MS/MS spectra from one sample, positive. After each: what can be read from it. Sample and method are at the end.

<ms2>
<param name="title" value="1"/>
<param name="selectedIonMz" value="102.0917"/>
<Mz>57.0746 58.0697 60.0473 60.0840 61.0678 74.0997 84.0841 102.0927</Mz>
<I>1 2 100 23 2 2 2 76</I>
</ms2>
Best ion formula, uncertain: C5H12NO+. tR 4.9 min.

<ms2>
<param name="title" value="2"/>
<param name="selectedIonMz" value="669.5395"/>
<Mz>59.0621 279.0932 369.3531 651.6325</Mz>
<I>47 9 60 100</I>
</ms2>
Composition C41H74NaO5+; not identified further. Another ion of the same compound would help confirm this. tR 8.2 min.

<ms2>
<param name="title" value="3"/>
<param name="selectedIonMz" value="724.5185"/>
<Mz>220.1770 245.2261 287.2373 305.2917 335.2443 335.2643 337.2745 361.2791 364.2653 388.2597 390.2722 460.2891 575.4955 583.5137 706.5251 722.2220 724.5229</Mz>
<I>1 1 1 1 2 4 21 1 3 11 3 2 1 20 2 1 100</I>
<ion>"" "" "C20H31O+" "" "" "" "C21H37O3+" "" "C25H34NO+" "C20H39NO4P+" "" "" "" "" "" "" "C41H75NO7P+ precursor"</ion>
</ms2>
Tentatively the lipid PE O-36:5 (C41H74NO7P, [M+H]+). tR 6.4 min.

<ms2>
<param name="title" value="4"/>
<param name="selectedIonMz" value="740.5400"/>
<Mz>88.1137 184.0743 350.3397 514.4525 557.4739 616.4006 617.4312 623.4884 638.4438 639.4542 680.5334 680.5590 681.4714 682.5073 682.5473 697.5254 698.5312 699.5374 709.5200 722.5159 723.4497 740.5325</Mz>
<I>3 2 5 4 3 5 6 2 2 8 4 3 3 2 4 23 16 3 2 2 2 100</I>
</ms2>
Precursor loses C2H2O to 698.5312, C3H9N to 681.4714. tR 5.1 min.

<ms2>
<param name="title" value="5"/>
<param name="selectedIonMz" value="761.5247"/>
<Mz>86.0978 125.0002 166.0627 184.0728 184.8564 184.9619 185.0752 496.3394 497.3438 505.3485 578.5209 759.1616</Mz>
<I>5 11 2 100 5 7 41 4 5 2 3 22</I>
<ion>"" "C2H6O4P+" "" "C5H15NO4P+" "" "" "" "" "" "" "" ""</ion>
</ms2>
Probably SM 38:8;O3, C43H73N2O7P, as [M+H]+. tR 6.6 min.

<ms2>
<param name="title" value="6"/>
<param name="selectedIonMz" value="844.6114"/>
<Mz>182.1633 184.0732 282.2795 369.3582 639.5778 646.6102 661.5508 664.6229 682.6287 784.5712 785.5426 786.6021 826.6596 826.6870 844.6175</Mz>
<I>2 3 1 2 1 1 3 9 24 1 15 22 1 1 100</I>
<ion>"" "" "" "" "" "" "" "" "" "" "C45H79NaO7P+ loss of C3H9N" "" "" "" "C48H88NNaO7P+ precursor"</ion>
</ms2>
Best ion formula, uncertain: C48H88NNaO7P+. A better scan would help confirm this. tR 7.5 min.

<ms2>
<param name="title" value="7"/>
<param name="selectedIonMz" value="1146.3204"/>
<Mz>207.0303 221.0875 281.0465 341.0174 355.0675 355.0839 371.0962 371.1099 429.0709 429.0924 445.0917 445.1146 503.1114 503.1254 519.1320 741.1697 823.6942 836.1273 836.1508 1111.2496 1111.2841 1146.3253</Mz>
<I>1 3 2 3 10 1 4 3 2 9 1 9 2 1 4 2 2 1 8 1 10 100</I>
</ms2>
Reads as siloxane background ion. tR 8.0 min.

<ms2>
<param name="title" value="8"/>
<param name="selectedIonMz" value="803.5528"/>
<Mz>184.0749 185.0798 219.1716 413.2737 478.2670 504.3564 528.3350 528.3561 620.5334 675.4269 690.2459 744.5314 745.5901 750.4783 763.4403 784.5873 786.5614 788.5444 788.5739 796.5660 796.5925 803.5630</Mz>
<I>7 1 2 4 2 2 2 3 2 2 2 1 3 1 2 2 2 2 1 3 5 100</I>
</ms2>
Best ion formula, uncertain: C42H80N2O10P+. tR 6.5 min.

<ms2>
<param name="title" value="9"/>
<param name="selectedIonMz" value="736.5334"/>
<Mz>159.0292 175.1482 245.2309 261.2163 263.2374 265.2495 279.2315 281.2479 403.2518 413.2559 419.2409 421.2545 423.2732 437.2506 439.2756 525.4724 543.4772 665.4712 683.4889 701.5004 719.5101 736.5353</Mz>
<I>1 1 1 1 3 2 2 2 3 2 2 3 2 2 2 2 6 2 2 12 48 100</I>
<ion>"" "" "" "" "C18H31O+" "" "C18H31O2+" "" "" "" "C24H35O6+" "" "" "C24H37O7+" "" "" "C36H63O3+" "" "" "C42H69O8+ loss of H2O + NH3" "C42H71O9+ loss of NH3" "C42H74NO9+ precursor"</ion>
</ms2>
Best ion formula, uncertain: C42H74NO9+. tR 4.9 min.

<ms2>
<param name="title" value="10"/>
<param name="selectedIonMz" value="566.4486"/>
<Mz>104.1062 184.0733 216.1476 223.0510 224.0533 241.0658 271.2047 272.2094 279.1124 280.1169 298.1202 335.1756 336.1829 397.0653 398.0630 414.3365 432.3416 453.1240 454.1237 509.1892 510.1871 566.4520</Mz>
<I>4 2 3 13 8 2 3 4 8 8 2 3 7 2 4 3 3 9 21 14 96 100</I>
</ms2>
Best ion formula, uncertain: C30H65NO6P+. tR 4.7 min.

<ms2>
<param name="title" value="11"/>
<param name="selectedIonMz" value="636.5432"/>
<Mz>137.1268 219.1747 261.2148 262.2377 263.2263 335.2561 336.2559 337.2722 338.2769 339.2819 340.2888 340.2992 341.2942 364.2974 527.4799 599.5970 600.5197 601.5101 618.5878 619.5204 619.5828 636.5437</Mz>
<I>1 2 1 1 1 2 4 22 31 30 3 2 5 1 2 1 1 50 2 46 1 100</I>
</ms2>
Precursor loses NH3 to 619.5204, H2O + NH3 to 601.5101. tR 7.3 min.

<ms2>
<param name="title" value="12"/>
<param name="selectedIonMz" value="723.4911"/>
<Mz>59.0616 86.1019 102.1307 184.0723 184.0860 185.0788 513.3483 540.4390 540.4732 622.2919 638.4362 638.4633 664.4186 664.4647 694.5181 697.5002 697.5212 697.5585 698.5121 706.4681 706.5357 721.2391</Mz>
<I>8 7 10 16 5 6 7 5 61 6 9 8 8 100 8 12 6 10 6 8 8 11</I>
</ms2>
Tentative formulas, best first: C36H72N2O10P+, score 0.19; C38H67N4O9+, score 0.08. tR 5.1 min.

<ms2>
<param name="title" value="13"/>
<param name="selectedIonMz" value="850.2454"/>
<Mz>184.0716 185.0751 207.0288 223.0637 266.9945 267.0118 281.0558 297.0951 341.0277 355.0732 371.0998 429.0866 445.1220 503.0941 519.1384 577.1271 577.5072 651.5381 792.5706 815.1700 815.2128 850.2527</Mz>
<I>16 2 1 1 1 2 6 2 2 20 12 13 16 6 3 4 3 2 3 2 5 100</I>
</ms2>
Reads as siloxane background ion. tR 6.2 min.

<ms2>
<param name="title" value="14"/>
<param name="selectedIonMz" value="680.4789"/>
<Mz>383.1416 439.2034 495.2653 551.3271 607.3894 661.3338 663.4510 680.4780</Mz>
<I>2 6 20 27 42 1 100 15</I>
<ion>"" "C26H32O4P+" "C30H40O4P+" "C34H48O4P+" "C38H56O4P+ loss of C4H11N" "" "C42H64O4P+ loss of NH3" "C42H67NO4P+ precursor"</ion>
</ms2>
Likely Tris(2,4-di-tert-butylphenyl)phosphate, CC(C)(C)c1ccc(OP(=O)(Oc2ccc(C(C)(C)C)cc2C(C)(C)C)Oc2ccc(C(C)(C)C)cc2C(C)(C)C)c(C(C)(C)C)c1 (C42H63O4P, [M+NH4]+). tR 7.5 min.
Ranked candidates for C42H63O4P [M+NH4]+: Tris(2,4-di-tert-butylphenyl)phosphate, CC(C)(C)c1ccc(OP(=O)(Oc2ccc(C(C)(C)C)cc2C(C)(C)C)Oc2ccc(C(C)(C)C)cc2C(C)(C)C)c(C(C)(C)C)c1 0.73 | tris(3,5-ditert-butylphenyl) phosphate, CC(C)(C)c1cc(OP(=O)(Oc2cc(C(C)(C)C)cc(C(C)(C)C)c2)Oc2cc(C(C)(C)C)cc(C(C)(C)C)c2)cc(C(C)(C)C)c1 0.04 | other 0.23

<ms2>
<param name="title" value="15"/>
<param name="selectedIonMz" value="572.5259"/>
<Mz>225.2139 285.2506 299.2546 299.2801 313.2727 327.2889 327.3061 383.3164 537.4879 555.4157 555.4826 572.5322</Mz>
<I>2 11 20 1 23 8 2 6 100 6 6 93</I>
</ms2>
Precursor loses H2O + NH3 to 537.4879. Tentative formulas, best first: C34H70NO5+, score 0.30. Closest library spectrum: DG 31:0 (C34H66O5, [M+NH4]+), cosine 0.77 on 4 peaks; too weak to name it. tR 7.5 min.

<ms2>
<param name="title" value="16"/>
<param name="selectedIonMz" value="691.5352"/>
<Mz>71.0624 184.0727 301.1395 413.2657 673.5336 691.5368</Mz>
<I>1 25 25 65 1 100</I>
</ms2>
Tentative formulas, best first: C37H76N2O7P+, score 0.20. tR 4.8 min.

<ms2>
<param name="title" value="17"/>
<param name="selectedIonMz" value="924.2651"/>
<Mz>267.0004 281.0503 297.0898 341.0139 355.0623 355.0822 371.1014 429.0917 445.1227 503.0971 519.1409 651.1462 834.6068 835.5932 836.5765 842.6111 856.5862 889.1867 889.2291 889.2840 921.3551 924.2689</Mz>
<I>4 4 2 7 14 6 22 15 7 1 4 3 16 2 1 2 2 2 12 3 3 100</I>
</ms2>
Reads as siloxane background ion. tR 6.7 min.

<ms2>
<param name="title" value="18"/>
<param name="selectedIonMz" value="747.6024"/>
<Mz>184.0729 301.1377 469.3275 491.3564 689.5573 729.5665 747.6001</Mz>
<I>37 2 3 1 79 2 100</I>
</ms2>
Tentative formulas, best first: C41H84N2O7P+, score 0.10. tR 5.5 min.

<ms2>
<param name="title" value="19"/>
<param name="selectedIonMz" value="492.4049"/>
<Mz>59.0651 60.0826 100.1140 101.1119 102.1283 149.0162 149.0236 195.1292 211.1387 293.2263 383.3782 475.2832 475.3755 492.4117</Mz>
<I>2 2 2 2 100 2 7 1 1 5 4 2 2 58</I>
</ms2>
Tentative formulas, best first: C30H54NO4+, score 0.70. Under C30H54NO4+: assigned ions: 149.0236 C8H5O3+, 102.1283 C6H16N+. tR 5.4 min.

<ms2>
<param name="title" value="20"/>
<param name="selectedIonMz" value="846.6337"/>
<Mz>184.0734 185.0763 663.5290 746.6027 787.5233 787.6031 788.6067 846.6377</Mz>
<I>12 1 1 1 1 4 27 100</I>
<ion>"C5H15NO4P+" "" "" "" "" "C48H84O6P+ loss of C2H5NO" "C48H85O6P+•" "C50H89NO7P+ precursor"</ion>
</ms2>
Tentatively the lipid PC O-42:7 (C50H88NO7P, [M+H]+). A better scan would help confirm this. tR 7.0 min.

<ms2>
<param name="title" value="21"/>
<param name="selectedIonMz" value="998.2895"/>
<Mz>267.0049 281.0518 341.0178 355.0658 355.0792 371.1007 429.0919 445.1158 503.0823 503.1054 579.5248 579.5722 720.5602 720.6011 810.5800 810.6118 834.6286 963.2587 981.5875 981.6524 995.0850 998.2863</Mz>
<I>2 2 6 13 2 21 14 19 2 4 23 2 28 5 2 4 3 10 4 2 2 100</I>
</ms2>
Reads as siloxane background ion. A better scan would help confirm this. tR 7.2 min.

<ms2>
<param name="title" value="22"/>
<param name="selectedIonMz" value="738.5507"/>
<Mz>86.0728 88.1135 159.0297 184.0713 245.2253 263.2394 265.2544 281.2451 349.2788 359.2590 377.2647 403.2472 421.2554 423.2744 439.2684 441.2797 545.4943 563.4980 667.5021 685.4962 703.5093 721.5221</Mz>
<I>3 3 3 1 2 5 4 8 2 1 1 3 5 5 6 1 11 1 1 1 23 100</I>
<ion>"" "" "" "" "" "" "" "" "" "" "" "" "C24H37O6+" "C24H39O6+" "C24H39O7+" "" "C36H65O3+" "" "" "" "C42H71O8+ loss of H2O + NH3" "C42H73O9+ loss of NH3"</ion>
</ms2>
Best ion formula, uncertain: C42H76NO9+. tR 5.4 min.

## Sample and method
Study organism: Homo sapiens
Run details: clinical group: Diabetic; method: reversed-phase LC-MS QTOF positive mode; neuropathy: no neuropathy
Project: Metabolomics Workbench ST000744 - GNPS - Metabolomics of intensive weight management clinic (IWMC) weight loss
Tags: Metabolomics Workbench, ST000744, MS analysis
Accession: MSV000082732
